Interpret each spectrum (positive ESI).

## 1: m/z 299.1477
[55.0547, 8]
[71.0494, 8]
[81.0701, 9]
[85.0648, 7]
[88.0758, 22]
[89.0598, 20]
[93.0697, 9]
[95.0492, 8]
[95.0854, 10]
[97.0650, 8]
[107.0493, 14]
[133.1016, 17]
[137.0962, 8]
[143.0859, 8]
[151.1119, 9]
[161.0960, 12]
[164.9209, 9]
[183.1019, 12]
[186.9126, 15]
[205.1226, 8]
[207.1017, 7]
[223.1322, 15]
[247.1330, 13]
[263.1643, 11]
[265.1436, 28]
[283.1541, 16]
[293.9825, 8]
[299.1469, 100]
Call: Small ions: 151.1119 C10H15O+, 143.0859 C11H11+, 137.0962 C9H13O+, 133.1016 C10H13+, 107.0493 C7H7O+, 97.0650 C6H9O+, 95.0854 C7H11+, 95.0492 C6H7O+, 93.0697 C7H9+, 89.0598 C4H9O2+, 88.0758 C4H10NO+, 85.0648 C5H9O+, 81.0701 C6H9+, 71.0494 C4H7O+, 55.0547 C4H7+. Possible markers: 89.0598 (polyethylene glycol unit). Formula: undetermined. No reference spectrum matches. Elutes at 193 s.

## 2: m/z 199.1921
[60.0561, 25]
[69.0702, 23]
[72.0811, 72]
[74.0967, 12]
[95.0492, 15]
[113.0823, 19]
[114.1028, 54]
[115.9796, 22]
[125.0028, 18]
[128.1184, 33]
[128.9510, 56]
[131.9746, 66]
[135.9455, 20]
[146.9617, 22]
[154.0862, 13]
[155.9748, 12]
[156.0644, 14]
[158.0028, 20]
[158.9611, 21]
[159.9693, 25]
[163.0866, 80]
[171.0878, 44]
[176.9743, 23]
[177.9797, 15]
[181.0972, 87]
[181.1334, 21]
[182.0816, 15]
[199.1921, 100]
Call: The ion is C10H23N4+. This scan alone may not settle the call. Much of the strong signal is not assigned to this ion. Elutes at 26 s.

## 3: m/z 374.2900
[81.0700, 55] C6H9+
[83.0858, 64] C6H11+
[90.9767, 73]
[93.0699, 64] C7H9+
[95.0855, 66] C7H11+
[97.1013, 63] C7H13+
[99.0441, 64] C5H7O2+
[99.0806, 54] C6H11O+
[109.1016, 100] C8H13+
[113.0599, 51] C6H9O2+
[121.1011, 53] C9H13+
[123.0809, 61] C8H11O+
[139.1119, 94] C9H15O+
[141.0908, 91] C8H13O2+
[149.0962, 72] C10H13O+
[155.1069, 69] C9H15O2+
[163.1116, 88] C11H15O+
[169.0853, 76] C9H13O3+
[189.1127, 79] C9H17O4+
[195.9222, 52]
[203.1088, 58]
[209.1172, 70]
[217.0809, 100]
[221.7582, 52]
[227.1279, 78]
[273.1068, 68]
[293.0144, 52]
[293.2135, 65]
Call: Tentative composition C20H40NO5+. Elutes at 247 s.

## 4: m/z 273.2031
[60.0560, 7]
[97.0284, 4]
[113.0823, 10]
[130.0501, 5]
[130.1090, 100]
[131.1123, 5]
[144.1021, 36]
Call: Small ions: 113.0823 C4H9N4+. Formula candidates: C11H25N6O2+, score 0.08. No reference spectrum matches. Elutes at 17 s.

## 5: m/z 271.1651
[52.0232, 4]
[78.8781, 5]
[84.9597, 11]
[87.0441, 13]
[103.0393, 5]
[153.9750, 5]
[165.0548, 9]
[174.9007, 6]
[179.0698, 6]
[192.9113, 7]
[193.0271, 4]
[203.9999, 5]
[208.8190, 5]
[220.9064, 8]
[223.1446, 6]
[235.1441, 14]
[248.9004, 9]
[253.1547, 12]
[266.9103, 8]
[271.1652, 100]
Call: Tentative composition C13H23N2O4+. This ion alone may not settle the call. Elutes at 52 s.

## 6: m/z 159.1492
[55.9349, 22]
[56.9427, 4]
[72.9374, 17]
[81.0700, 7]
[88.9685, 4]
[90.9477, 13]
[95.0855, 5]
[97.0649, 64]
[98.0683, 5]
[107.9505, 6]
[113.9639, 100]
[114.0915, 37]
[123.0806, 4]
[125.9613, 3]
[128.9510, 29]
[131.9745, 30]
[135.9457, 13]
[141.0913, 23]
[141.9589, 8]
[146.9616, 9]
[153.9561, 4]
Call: Ion C8H19N2O+, likely [M+H]+ of C8H18N2O; structure open. Much of the strong signal is not assigned to this ion. Elutes at 66 s.

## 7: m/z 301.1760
[55.9891, 4]
[86.0966, 6] C5H12N+
[89.0599, 4] C4H9O2+
[98.9844, 4]
[100.1086, 4]
[102.0915, 7] C5H12NO+
[126.9827, 4]
[134.8264, 4]
[151.0390, 6] C8H7O3+
[166.1876, 5]
[220.1785, 4]
[247.1438, 9] C14H19N2O2+ loss of 3 H2O
[283.1658, 10] C14H23N2O4+ loss of H2O
[301.1758, 100] precursor
Call: The ion is C14H25N2O5+. This scan alone may not settle the call. Elutes at 42 s.

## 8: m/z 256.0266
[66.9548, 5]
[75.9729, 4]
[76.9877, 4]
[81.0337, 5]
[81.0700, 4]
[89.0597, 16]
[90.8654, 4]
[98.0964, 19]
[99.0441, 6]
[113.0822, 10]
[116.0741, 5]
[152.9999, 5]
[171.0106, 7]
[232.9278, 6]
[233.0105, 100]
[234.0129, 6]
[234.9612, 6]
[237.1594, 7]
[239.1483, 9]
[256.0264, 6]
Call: Small ions: 99.0441 C5H7O2+. Formula: undetermined. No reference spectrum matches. Elutes at 122 s.

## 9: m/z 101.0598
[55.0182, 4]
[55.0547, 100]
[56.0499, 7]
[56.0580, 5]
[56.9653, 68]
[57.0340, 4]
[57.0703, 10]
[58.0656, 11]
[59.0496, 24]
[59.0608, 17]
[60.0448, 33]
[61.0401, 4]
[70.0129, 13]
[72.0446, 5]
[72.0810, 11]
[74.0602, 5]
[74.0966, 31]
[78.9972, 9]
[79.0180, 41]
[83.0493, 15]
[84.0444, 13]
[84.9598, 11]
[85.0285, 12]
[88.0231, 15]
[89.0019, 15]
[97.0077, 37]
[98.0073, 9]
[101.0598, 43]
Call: Ion C5H9O2+, likely [M+H]+ of C5H8O2; structure open. Much of the strong signal is not assigned to this ion. Elutes at 51 s.

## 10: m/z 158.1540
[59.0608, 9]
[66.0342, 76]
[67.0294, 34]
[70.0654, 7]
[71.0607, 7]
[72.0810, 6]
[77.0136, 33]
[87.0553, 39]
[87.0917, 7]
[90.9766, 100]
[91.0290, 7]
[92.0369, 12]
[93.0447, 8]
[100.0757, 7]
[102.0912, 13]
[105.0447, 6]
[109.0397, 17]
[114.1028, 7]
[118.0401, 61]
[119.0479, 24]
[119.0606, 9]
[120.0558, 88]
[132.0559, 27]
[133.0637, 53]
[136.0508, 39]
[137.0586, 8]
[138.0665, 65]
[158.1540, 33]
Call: Tentative composition C9H20NO+. Much of the strong signal is not assigned to this ion. Elutes at 464 s.

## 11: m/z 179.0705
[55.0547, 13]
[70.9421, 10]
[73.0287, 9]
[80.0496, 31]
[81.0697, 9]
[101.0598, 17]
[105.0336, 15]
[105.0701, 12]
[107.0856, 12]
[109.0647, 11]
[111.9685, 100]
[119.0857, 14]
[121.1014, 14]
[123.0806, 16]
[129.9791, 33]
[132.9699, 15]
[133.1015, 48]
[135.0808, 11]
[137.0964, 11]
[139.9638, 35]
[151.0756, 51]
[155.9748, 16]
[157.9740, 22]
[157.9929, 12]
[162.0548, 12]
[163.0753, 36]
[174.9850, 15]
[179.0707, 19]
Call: Tentative composition C10H11O3+. Much of the strong signal is not assigned to this ion. Elutes at 140 s.

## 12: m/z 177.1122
[55.9349, 7]
[72.9374, 3]
[81.0700, 6] C6H9+ loss of C2H8O4
[88.0217, 6]
[88.9684, 8]
[90.9477, 5]
[95.0856, 8] C7H11+ loss of CH6O4
[97.0649, 100] C6H9O+ loss of C2H8O3
[98.0682, 7]
[107.9504, 3]
[113.0599, 6] C6H9O2+ loss of C2H8O2
[113.9639, 4]
[114.9715, 5]
[123.0807, 9] C8H11O+ loss of 3 H2O
[128.9510, 35]
[131.9745, 17]
[135.9457, 13]
[136.9314, 4]
[141.0549, 7]
[141.0913, 73] C8H13O2+ loss of 2 H2O
[142.0947, 5]
[146.9617, 13]
[149.0119, 3]
[149.9849, 5]
[153.9560, 6]
[154.9417, 12]
[158.9614, 4]
[172.9525, 34]
Call: Ion C8H17O4+, likely [M+H]+ of C8H16O4; structure open. Elutes at 45 s.
Ranked candidates for C8H16O4 [M+H]+: CC(O)C1(O)CCC(O)OC1C (in silico) (18%) | 2,3-Dihydropyrenophorolic acid, CC(O)CCC(O)CCC(=O)O (4%) | not listed (78%)

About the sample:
Species: Homo sapiens
Acquired on: Q Exactive
Method: positive mode, Q Exactive
Material: stool
Clinical group: schizophrenia
Data set: Schizophrenia and aging study
Tags: Metabolomics, Stool, LC/MS
MassIVE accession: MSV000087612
